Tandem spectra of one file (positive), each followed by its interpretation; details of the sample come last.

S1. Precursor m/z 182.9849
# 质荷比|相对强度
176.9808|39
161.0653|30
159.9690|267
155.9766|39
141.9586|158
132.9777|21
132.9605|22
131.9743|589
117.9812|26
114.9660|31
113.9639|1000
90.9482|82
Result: Likely inorganic or metal-containing ion. Estimated probability 0.80. Retention 1.9 min.

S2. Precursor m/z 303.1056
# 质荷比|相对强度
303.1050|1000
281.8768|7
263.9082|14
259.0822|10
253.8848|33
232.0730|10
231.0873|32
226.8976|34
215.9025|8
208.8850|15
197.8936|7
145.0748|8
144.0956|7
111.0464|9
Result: Best ion formula, uncertain: C11H20NaO8+. This scan alone may not settle the call. Retention 1.7 min.

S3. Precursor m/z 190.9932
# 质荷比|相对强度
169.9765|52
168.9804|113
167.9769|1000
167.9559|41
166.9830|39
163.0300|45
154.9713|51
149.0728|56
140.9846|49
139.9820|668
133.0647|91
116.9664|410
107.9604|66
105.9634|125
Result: Likely inorganic or metal-containing ion. Estimated probability 0.80. Retention 1.9 min.

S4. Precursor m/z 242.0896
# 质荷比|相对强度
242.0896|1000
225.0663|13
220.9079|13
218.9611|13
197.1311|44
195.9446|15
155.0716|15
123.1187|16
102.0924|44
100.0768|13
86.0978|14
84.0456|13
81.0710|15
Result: The ion is C11H13N3NaO2+. This ion alone may not settle the call. Retention 1.9 min.

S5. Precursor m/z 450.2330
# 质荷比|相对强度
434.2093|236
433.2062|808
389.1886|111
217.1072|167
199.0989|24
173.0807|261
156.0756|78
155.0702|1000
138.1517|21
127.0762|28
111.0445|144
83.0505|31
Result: [M+NH4]+ of C20H32O10, probably 1,4,7,14,17,20-hexaoxacyclohexacosane-8,13,21,26-tetrone, O=C1CCCCC(=O)OCCOCCOC(=O)CCCCC(=O)OCCOCCO1. Estimated probability 0.73. Retention 1.8 min.
Candidates for C20H32O10 [M+NH4]+, with the chance of each: 1,4,7,14,17,20-hexaoxacyclohexacosane-8,13,21,26-tetrone, O=C1CCCCC(=O)OCCOCCOC(=O)CCCCC(=O)OCCOCCO1: 0.73; none of these: 0.27
Assigned peaks: 433.2062 C20H33O10+; 217.1072 C10H17O5+; 173.0807 C8H13O4+; 111.0445 C6H7O2+

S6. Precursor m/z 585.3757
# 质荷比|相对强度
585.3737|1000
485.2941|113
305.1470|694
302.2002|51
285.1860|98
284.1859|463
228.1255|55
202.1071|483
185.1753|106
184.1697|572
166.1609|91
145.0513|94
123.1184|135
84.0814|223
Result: By mass alone: 145.0513 C7H5N4+, 84.0814 C5H10N+. Often a marker: 84.0814 (lysine or pipecolate immonium); isomers are possible. No formula scored well. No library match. Retention 1.8 min.

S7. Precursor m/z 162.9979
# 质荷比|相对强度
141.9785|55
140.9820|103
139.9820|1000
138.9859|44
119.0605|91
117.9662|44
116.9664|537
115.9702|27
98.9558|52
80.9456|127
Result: Likely inorganic or metal-containing ion. Estimated probability 0.80. Retention 1.9 min.

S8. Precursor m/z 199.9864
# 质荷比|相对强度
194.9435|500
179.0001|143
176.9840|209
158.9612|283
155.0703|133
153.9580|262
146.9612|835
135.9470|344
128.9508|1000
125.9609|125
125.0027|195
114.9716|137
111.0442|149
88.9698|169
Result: Likely inorganic or metal-containing ion. Estimated probability 0.80. Retention 1.9 min.

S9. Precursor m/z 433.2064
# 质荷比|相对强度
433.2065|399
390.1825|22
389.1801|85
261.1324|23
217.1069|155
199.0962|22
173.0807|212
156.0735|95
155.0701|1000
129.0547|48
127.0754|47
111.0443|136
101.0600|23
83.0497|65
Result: Tentatively 1,4,7,14,17,20-hexaoxacyclohexacosane-8,13,21,26-tetrone, O=C1CCCCC(=O)OCCOCCOC(=O)CCCCC(=O)OCCOCCO1 (C20H32O10, [M+H]+). Estimated probability 0.67. Retention 1.9 min.
Candidates for C20H32O10 [M+H]+, with the chance of each: 1,4,7,14,17,20-hexaoxacyclohexacosane-8,13,21,26-tetrone, O=C1CCCCC(=O)OCCOCCOC(=O)CCCCC(=O)OCCOCCO1: 0.67; none of these: 0.33
Assigned peaks: 433.2065 C20H33O10+ (precursor); 389.1801 C18H29O9+; 217.1069 C10H17O5+; 173.0807 C8H13O4+; 129.0547 C6H9O3+; 127.0754 C7H11O2+; 111.0443 C6H7O2+; 83.0497 C5H7O+

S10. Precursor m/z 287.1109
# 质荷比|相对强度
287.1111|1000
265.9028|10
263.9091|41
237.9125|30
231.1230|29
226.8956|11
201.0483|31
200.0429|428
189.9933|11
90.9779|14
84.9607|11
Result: Likely formula C12H16N4O3 ([M+Na]+, ion C12H16N4NaO3+). This ion alone may not settle the call. Estimated probability 0.81. Retention 1.8 min.
Assigned peaks: 287.1111 C12H16N4NaO3+ (precursor); 231.1230 C10H16N4NaO+; 200.0429 C8H7N3NaO2+

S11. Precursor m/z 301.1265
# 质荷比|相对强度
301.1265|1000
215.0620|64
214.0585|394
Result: Likely formula C13H18N4O3 ([M+Na]+, ion C13H18N4NaO3+). This ion alone may not settle the call. Estimated probability 0.79. Retention 1.9 min.
Assigned peaks: 301.1265 C13H18N4NaO3+ (precursor); 214.0585 C9H9N3NaO2+

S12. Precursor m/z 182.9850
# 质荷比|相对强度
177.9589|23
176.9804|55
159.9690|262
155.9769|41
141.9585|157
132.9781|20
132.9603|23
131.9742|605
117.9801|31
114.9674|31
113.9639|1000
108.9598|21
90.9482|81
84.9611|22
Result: Likely inorganic or metal-containing ion. Estimated probability 0.80. Retention 1.8 min.

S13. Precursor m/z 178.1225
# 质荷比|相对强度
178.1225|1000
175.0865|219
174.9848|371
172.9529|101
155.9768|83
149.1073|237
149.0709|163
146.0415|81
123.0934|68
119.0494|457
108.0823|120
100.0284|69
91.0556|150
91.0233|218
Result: The ion is C11H16NO+. This scan alone may not settle the call. Retention 1.9 min.

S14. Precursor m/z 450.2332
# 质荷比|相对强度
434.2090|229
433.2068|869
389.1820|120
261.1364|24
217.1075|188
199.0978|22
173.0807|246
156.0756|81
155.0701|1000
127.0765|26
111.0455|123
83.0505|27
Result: [M+NH4]+ of C20H32O10, probably 1,4,7,14,17,20-hexaoxacyclohexacosane-8,13,21,26-tetrone, O=C1CCCCC(=O)OCCOCCOC(=O)CCCCC(=O)OCCOCCO1. Estimated probability 0.74. Retention 1.9 min.
Candidates for C20H32O10 [M+NH4]+, with the chance of each: 1,4,7,14,17,20-hexaoxacyclohexacosane-8,13,21,26-tetrone, O=C1CCCCC(=O)OCCOCCOC(=O)CCCCC(=O)OCCOCCO1: 0.74; none of these: 0.26
Assigned peaks: 433.2068 C20H33O10+; 389.1820 C18H29O9+; 217.1075 C10H17O5+; 173.0807 C8H13O4+

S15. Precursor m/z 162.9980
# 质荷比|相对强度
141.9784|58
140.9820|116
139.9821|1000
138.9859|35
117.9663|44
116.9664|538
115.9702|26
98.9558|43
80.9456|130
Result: Likely inorganic or metal-containing ion. Estimated probability 0.80. Retention 1.8 min.

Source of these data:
Organism: Homo sapiens
Mass spectrometer: Q Exactive
Study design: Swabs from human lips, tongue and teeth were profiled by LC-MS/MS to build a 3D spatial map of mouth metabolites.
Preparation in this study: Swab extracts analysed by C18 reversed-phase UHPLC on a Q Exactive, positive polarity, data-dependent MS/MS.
Method: C18 RP-UHPLC, Q Exactive, positive mode
Material: mouth swab
Project: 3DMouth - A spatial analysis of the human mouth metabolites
